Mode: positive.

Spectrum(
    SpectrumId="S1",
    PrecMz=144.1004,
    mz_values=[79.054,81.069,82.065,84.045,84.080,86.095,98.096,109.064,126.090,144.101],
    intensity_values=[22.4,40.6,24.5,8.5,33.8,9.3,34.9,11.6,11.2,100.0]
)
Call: Ion formula probably C7H14NO2+. It comes off at 0.3 min.
Peak formulas, by exact mass: 144.101 C7H14NO2+ precursor; 126.090 C7H12NO+ (H2O lost); 109.064 C7H9O+ (H2O + NH3 lost); 98.096 C6H12N+ (CH2O2 lost); 86.095 C5H12N+ (C2H2O2 lost); 84.080 C5H10N+ (C2H4O2 lost); 84.045 C4H6NO+ (C3H8O lost); 82.065 C5H8N+ (C2H6O2 lost); 81.069 C6H9+ (CH5NO2 lost); 79.054 C6H7+ (CH7NO2 lost)

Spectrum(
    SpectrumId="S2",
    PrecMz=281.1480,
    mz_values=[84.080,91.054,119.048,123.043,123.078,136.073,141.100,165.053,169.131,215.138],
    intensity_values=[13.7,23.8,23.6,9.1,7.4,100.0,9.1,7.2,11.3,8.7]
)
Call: [M+H]+ of C14H20N2O4; a weak lead is Tyrosyl-Valine, CC(C)C(NC(=O)C(N)Cc1ccc(O)cc1)C(=O)O or something close to it. Likely class: Carboxylic acids and derivatives. It comes off at 0.7 min.
Peak formulas, by exact mass: 215.138 C10H19N2O3+ (C4H2O lost); 169.131 C9H17N2O+ (C5H4O3 lost); 165.053 C9H9O3+ (C5H12N2O lost); 141.100 C7H13N2O+ (C7H8O3 lost); 123.078 C3H11N2O3+ (C11H10O lost); 123.043 C7H7O2+ (C7H14N2O2 lost); 119.048 C8H7O+ (C6H14N2O3 lost); 91.054 C7H7+ (C7H14N2O4 lost); 84.080 C5H10N+ (C9H11NO4 lost)
Ranked candidates for C14H20N2O4 [M+H]+: 0.51 Tyrosyl-Valine, CC(C)C(NC(=O)C(N)Cc1ccc(O)cc1)C(=O)O; 0.04 Val-Tyr, CC(C)C(N)C(=O)NC(Cc1ccc(O)cc1)C(=O)O; 0.45 other

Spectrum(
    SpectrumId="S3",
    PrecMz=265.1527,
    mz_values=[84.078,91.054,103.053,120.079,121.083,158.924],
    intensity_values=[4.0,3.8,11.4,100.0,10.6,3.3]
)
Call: Likely Phenylalanylvaline, CC(C)C(NC(=O)C(N)Cc1ccccc1)C(=O)O or a close isomer (C14H20N2O3, [M+H]+). Likely class: Carboxylic acids and derivatives. It comes off at 2.1 min.
Peak formulas, by exact mass: 120.079 C8H10N+ (C6H11NO3 lost); 103.053 C8H7+ (C6H14N2O3 lost)
Ranked candidates for C14H20N2O3 [M+H]+: 0.77 Phenylalanylvaline, CC(C)C(NC(=O)C(N)Cc1ccccc1)C(=O)O; 0.23 other

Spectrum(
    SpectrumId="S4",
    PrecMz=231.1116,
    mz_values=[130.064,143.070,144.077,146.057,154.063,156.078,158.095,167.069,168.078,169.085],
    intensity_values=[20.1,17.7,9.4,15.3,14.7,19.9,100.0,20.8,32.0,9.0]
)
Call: [M+H]+ of C13H14N2O2; best candidate, uncertain: Tetrahydroharman-3-carboxylic acid, CC1NC(C(=O)O)Cc2c1[nH]c1ccccc21. This scan alone may not settle the call. It comes off at 2.3 min.
Peak formulas, by exact mass: 158.095 C11H12N+ (C2H3NO2 lost); 156.078 C11H10N+ (C2H5NO2 lost); 154.063 C11H8N+ (C2H7NO2 lost); 130.064 C9H8N+ (C4H7NO2 lost)
Ranked candidates for C13H14N2O2 [M+H]+: 0.66 Tetrahydroharman-3-carboxylic acid, CC1NC(C(=O)O)Cc2c1[nH]c1ccccc21; 0.34 other

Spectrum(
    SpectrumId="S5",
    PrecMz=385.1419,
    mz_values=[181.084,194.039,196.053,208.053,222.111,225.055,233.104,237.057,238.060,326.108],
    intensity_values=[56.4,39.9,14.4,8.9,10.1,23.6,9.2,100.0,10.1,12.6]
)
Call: Ion formula probably C17H25N2O6S+. It comes off at 2.7 min.
Peak formulas, by exact mass: 326.108 C15H20NO5S+ (C2H5NO lost); 237.057 C12H13O3S+ (C5H12N2O3 lost); 222.111 C12H16NO3+ (C5H9NO3S lost); 181.084 C10H13O3+

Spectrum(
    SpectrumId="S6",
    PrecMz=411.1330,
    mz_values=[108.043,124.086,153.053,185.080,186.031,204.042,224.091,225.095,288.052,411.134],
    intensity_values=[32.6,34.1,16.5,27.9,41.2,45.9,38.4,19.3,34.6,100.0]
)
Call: Ion C17H23N4O6S+, likely [M+H]+ of C17H22N4O6S; structure open. It comes off at 2.8 min.
Peak formulas, by exact mass: 411.134 C17H23N4O6S+ precursor; 224.091 C11H14NO4+ (C6H9N3O2S lost); 153.053 C8H9O3+; 124.086 C6H10N3+; 108.043 C6H6NO+
Ranked candidates for C17H22N4O6S [M+H]+: 0.16 Cc1cc(C)nc(NS(=O)(=O)c2ccc(NC3OCC(O)C(O)C3O)cc2)n1 (in silico); 0.04 Cc1cc(C)nc(NS(=O)(=O)c2ccc(NC3OC(CO)C(O)C3O)cc2)n1 (in silico); 0.80 other

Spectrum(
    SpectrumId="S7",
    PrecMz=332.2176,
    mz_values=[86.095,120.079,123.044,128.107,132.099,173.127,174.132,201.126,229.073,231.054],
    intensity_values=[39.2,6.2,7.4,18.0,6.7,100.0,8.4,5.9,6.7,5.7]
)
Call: Ion formula probably C15H30N3O5+. It comes off at 3.5 min.
Peak formulas, by exact mass: 201.126 C14H17O+ (CH13N3O4 lost); 173.127 C8H17N2O2+ (C7H13NO3 lost); 128.107 C7H14NO+; 123.044 C7H7O2+; 120.079 C8H10N+; 86.095 C5H12N+
Ranked candidates for C15H29N3O5 [M+H]+: 0.20 Ser-Leu-Leu, CC(C)CC(NC(=O)C(CC(C)C)NC(=O)C(N)CO)C(=O)O; 0.10 Ser-Ile-Ile, CCC(C)C(NC(=O)C(NC(=O)C(N)CO)C(C)CC)C(=O)O; 0.06 Ser-Ile-Leu, CCC(C)C(NC(=O)C(N)CO)C(=O)NC(CC(C)C)C(=O)O; 0.04 Thr-Val-Ile, CCC(C)C(NC(=O)C(NC(=O)C(N)C(C)O)C(C)C)C(=O)O; 0.04 Ser-Leu-Ile, CCC(C)C(NC(=O)C(CC(C)C)NC(=O)C(N)CO)C(=O)O; 0.56 other

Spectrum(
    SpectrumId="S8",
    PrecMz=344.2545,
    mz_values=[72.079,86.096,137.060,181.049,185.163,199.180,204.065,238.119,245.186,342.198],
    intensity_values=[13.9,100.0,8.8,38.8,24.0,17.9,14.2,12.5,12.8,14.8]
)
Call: Ion formula probably C17H34N3O4+. It comes off at 3.8 min.
Peak formulas, by exact mass: 245.186 C12H25N2O3+ (C5H9NO lost); 199.180 C11H23N2O+ (C6H11NO3 lost); 185.163 C10H21N2O+ (C7H13NO3 lost); 181.049 C9H9O4+ (C8H25N3 lost); 137.060 C8H9O2+; 86.096 C5H12N+; 72.079 C4H10N+
Ranked candidates for C17H33N3O4 [M+H]+: 0.13 Leu-Val-Ile, CCC(C)C(NC(=O)C(NC(=O)C(N)CC(C)C)C(C)C)C(=O)O; 0.04 Leu-Ile-Val, CCC(C)C(NC(=O)C(N)CC(C)C)C(=O)NC(C(=O)O)C(C)C; 0.04 CCCC(N)C(=O)NC(C(=O)NC(C(=O)O)C(C)CC)C(C)CC (in silico); 0.04 Ile-Ile-Val, CCC(C)C(N)C(=O)NC(C(=O)NC(C(=O)O)C(C)C)C(C)CC; 0.04 CCCC(NC(=O)C(N)CC(C)C)C(=O)NC(C(=O)O)C(C)CC (in silico); 0.71 other

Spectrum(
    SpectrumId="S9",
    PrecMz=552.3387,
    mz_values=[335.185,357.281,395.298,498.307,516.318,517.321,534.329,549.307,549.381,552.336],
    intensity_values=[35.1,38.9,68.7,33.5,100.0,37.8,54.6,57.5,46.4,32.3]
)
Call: Ion formula probably C30H50NO6S+. It comes off at 5.7 min.
Peak formulas, by exact mass: 552.336 C30H50NO6S+ precursor; 516.318 C30H46NO4S+ (2 H2O lost); 498.307 C30H44NO3S+ (3 H2O lost); 395.298 C24H43O2S+ (C6H7NO4 lost)

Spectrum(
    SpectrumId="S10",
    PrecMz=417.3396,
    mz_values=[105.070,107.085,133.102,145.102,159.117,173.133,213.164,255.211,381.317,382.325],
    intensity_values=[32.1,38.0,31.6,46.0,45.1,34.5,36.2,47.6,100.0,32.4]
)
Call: [M+H-2H2O]+ of C27H48O5; a weak lead is 5beta-Bufol, CC(CCCC(C)(O)CO)C1CCC2C3C(O)CC4CC(O)CCC4(C)C3CC(O)C12C or something close to it. Likely class: Steroids and steroid derivatives. It comes off at 5.9 min.
Peak formulas, by exact mass: 381.317 C27H41O+ (2 H2O lost); 255.211 C19H27+ (C8H18O3 lost); 213.164 C16H21+; 173.133 C13H17+; 159.117 C12H15+; 145.102 C11H13+; 133.102 C10H13+; 107.085 C8H11+; 105.070 C8H9+

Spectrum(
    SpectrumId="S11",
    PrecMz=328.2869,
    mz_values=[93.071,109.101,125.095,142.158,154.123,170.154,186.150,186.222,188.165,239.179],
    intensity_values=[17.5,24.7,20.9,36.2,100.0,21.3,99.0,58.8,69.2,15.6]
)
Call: Ion formula probably C19H38NO3+. It comes off at 5.9 min.
Peak formulas, by exact mass: 188.165 C10H22NO2+ (C9H16O lost); 186.222 C12H28N+ (C7H10O3 lost); 186.150 C10H20NO2+ (C9H18O lost); 170.154 C10H20NO+ (C9H18O2 lost); 154.123 C9H16NO+ (C10H22O2 lost); 142.158 C9H20N+ (C10H18O3 lost); 125.095 C8H13O+; 109.101 C8H13+; 93.071 C7H9+
Ranked candidates for C19H34O3 [M+NH4]+: 0.07 S-Methoprene, COC(C)(C)CCCC(C)CC=CC(C)=CC(=O)OC(C)C; 0.93 other

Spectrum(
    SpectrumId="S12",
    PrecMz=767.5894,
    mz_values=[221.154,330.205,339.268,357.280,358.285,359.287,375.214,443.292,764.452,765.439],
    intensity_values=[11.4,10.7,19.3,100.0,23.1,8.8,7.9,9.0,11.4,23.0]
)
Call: Ion formula probably C48H79O7+. Likely class: Steroids and steroid derivatives. It comes off at 6.2 min.
Peak formulas, by exact mass: 375.214 C22H31O5+; 357.280 C24H37O2+; 339.268 C24H35O+; 221.154 C14H21O2+

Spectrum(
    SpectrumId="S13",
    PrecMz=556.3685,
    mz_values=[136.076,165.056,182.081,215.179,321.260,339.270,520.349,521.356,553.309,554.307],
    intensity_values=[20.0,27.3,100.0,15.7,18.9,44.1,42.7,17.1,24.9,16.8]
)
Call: Likely Tyr-DCA, CC(CCC(=O)NC(Cc1ccc(O)cc1)C(=O)O)C1CCC2C3CCC4CC(O)CCC4(C)C3CC(O)C12C or a close isomer (C33H49NO6, [M+H]+). Likely class: Steroids and steroid derivatives. It comes off at 6.2 min.
Peak formulas, by exact mass: 339.270 C24H35O+; 215.179 C16H23+; 182.081 C9H12NO3+; 136.076 C8H10NO+
Ranked candidates for C33H49NO6 [M+H]+: 0.09 Tyr-DCA, CC(CCC(=O)NC(Cc1ccc(O)cc1)C(=O)O)C1CCC2C3CCC4CC(O)CCC4(C)C3CC(O)C12C; 0.09 Tyr-CDCA, CC(CCC(=O)NC(Cc1ccc(O)cc1)C(=O)O)C1CCC2C3C(O)CC4CC(O)CCC4(C)C3CCC12C; 0.82 other

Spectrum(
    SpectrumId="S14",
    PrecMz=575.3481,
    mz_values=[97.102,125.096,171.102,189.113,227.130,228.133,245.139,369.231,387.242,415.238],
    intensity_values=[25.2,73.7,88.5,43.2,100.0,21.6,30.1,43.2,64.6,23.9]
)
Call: Ion formula C29H51O11+; adduct and structure open. It comes off at 6.3 min.

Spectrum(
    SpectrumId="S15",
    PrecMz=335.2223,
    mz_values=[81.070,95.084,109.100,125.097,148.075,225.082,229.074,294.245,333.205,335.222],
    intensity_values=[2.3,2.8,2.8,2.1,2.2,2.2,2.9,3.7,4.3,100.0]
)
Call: Ion formula probably C20H31O4+. This scan alone may not settle the call. It comes off at 6.4 min.

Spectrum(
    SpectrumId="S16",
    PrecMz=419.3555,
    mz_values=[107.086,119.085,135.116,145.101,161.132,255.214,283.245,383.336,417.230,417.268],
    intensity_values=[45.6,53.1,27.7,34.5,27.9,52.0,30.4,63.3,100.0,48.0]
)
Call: Ion formula probably C27H47O3+. Likely class: Steroids and steroid derivatives. This scan alone may not settle the call. It comes off at 6.4 min.
Peak formulas, by exact mass: 161.132 C12H17+; 145.101 C11H13+; 135.116 C10H15+; 119.085 C9H11+; 107.086 C8H11+

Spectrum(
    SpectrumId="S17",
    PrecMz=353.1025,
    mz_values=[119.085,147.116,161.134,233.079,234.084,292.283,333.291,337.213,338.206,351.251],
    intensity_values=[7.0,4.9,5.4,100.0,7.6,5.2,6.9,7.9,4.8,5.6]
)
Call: Ion C18H18NaO6+, likely [M+Na]+ of C18H18O6; structure open. It comes off at 6.8 min.
Peak formulas, by exact mass: 147.116 C11H15+; 119.085 C9H11+
Ranked candidates for C18H18O6 [M+Na]+: 0.22 O=C(OCCOCCOC(=O)c1ccccc1O)c1ccccc1 (in silico); 0.78 other

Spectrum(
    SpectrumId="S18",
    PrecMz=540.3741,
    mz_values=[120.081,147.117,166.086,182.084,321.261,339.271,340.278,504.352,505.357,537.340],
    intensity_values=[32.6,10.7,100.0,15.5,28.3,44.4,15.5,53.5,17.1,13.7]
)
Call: [M+H]+ of C33H49NO5, probably Phe-DCA, CC(CCC(=O)NC(Cc1ccccc1)C(=O)O)C1CCC2C3CCC4CC(O)CCC4(C)C3CC(O)C12C. Likely class: Steroids and steroid derivatives. It comes off at 6.8 min.
Peak formulas, by exact mass: 339.271 C24H35O+; 321.261 C17H37O5+; 166.086 C9H12NO2+ (*NC(Cc1ccccc1)C(=O)O); 147.117 C11H15+; 120.081 C8H10N+ phenylalanine immonium
Ranked candidates for C33H49NO5 [M+H]+: 0.71 Phe-DCA, CC(CCC(=O)NC(Cc1ccccc1)C(=O)O)C1CCC2C3CCC4CC(O)CCC4(C)C3CC(O)C12C; 0.04 Phenylalanine conjugated chenodeoxycholic acid, CC(CCC(=O)NC(Cc1ccccc1)C(=O)O)C1CCC2C3C(O)CC4CC(O)CCC4(C)C3CCC12C; 0.25 other

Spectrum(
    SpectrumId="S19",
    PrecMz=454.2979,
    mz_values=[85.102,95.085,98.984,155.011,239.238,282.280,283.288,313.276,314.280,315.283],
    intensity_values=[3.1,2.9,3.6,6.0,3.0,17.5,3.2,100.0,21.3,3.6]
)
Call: Likely the lipid LPE 16:0 (C21H44NO7P, [M+H]+). It comes off at 7.0 min.

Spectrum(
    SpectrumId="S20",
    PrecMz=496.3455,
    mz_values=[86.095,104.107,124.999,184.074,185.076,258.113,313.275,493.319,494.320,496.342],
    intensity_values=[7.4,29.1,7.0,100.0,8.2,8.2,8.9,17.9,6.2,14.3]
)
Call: Ion formula probably C24H51NO7P+. This scan alone may not settle the call. It comes off at 7.0 min.
Peak formulas, by exact mass: 496.342 C24H51NO7P+ precursor; 124.999 C2H6O4P+; 104.107 C5H14NO+; 86.095 C5H12N+

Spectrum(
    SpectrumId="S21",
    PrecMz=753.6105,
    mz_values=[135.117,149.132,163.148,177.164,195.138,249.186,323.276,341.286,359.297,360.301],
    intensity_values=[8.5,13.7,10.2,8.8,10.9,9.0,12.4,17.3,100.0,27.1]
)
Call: Ion formula C48H81O6+; adduct and structure open. It comes off at 7.5 min.

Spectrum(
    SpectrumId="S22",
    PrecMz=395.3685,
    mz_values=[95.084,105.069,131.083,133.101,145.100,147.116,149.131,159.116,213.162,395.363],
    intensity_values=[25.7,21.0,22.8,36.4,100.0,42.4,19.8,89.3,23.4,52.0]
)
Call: Ion formula probably C29H47+. Likely class: Steroids and steroid derivatives. It comes off at 8.3 min.
Peak formulas, by exact mass: 395.363 C29H47+ precursor; 213.162 C16H21+ (C13H26 lost); 159.116 C12H15+; 149.131 C11H17+; 147.116 C11H15+; 145.100 C11H13+; 133.101 C10H13+; 131.083 C10H11+; 105.069 C8H9+; 95.084 C7H11+
Ranked candidates: 0.19 Ikshusterol, CCC(CCC(C)C1CCC2C3C(O)C=C4CC(O)CCC4(C)C3CCC12C)C(C)C as [M+H-2H2O]+; 0.04 Stigmast-4-ene-3,6-diol, CCC(CCC(C)C1CCC2C3CC(O)C4=CC(O)CCC4(C)C3CCC12C)C(C)C as [M+H-2H2O]+; 0.04 CCC(CCC(C)C1CCC2C3C=CC4=CC=CCC4(C)C3CCC12C)C(C)C as [M+H]+; 0.73 other

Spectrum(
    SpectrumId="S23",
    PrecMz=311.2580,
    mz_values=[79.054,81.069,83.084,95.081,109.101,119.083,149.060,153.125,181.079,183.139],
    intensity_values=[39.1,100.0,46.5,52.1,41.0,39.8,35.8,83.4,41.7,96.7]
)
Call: Ion formula probably C19H35O3+. It comes off at 8.6 min.
Peak formulas, by exact mass: 183.139 C11H19O2+ (C8H16O lost); 153.125 C10H17O+ (C9H18O2 lost); 109.101 C8H13+; 83.084 C6H11+; 81.069 C6H9+; 79.054 C6H7+

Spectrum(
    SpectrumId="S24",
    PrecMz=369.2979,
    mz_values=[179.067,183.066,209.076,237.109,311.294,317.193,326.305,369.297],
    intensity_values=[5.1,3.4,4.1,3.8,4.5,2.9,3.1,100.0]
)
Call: Ion formula probably C22H41O4+. It comes off at 8.6 min.

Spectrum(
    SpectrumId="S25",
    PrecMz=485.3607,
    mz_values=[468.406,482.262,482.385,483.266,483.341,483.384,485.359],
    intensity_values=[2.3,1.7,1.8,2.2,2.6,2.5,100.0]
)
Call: Ion formula C29H50NaO4+; adduct and structure open. Another ion of the same compound would help confirm this. It comes off at 8.8 min.

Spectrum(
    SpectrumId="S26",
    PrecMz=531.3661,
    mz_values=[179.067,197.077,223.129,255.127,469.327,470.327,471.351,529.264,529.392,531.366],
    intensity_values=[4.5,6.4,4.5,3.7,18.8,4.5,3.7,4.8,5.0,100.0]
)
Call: Ion formula probably C30H52NaO6+. It comes off at 10.4 min.
Peak formulas, by exact mass: 531.366 C30H52NaO6+ precursor; 223.129 C11H20NaO3+; 197.077 C8H14NaO4+; 179.067 C8H12NaO3+

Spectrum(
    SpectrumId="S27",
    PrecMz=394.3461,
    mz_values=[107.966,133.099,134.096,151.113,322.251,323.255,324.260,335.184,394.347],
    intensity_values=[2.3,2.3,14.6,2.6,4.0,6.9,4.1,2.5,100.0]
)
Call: [M+H]+ of C28H43N, probably DODPA, CC(C)(C)CC(C)(C)c1ccc(Nc2ccc(C(C)(C)CC(C)(C)C)cc2)cc1. Likely class: Benzene and substituted derivatives. This scan alone may not settle the call. It comes off at 10.5 min.
Peak formulas, by exact mass: 394.347 C28H44N+ precursor; 322.251 C23H32N+ (*C(C)(C)c1ccc(Nc2ccc(C(C)(C)CC(C)(C)C)cc2)cc1); 134.096 C9H12N+; 133.099 C10H13+
Ranked candidates for C28H43N [M+H]+: 0.72 DODPA, CC(C)(C)CC(C)(C)c1ccc(Nc2ccc(C(C)(C)CC(C)(C)C)cc2)cc1; 0.05 CCC(C)CC(C)(C)c1ccc(Nc2ccc(C(C)(C)CC(C)(C)C)cc2)cc1; 0.23 other

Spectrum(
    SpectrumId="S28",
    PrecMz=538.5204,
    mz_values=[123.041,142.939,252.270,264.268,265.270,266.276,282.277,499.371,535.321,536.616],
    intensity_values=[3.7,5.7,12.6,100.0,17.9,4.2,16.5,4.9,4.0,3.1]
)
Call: Likely the lipid Cer 34:1;O2 (C34H67NO3, [M+H]+). It comes off at 11.4 min.
Peak formulas, by exact mass: 282.277 C18H36NO+; 264.268 C18H34N+; 252.270 C17H34N+

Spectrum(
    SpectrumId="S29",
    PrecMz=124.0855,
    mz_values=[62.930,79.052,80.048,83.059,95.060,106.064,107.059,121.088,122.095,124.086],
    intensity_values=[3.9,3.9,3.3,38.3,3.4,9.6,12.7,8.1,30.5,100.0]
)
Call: Ion formula C6H10N3+; adduct and structure open. It comes off at 13.1 min.

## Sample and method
Organism or sample type: Homo sapiens
Acquired on: maXis
Study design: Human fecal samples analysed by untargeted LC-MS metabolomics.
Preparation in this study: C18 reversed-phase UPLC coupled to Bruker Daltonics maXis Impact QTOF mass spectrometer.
Sample: material: feces; method: C18 reversed-phase UPLC, Bruker maXis Impact QTOF
Data set: ONR - Human- QTOF
Tags: human, fecal
MassIVE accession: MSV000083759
